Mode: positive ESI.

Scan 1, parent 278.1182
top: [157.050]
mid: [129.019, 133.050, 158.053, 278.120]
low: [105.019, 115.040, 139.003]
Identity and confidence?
Unknown. Retention time: 8.2 min.

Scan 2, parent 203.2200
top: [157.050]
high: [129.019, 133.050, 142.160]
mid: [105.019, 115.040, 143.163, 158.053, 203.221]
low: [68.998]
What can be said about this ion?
No confident match or formula. Retention time: 8.2 min.

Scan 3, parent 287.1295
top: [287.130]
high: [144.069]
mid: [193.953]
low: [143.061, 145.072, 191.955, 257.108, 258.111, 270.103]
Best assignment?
Best ion formula, uncertain: C18H15N4+. Confidence 0.64. Retention time: 8.5 min.
Peak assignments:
287.130 C18H15N4+ precursor
270.103 C18H12N3+
144.069 C9H8N2+•
143.061 C9H7N2+

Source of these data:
Organism or sample type: Homo sapiens
Mass spectrometer: Q Exactive
Material: cultured cells
Study: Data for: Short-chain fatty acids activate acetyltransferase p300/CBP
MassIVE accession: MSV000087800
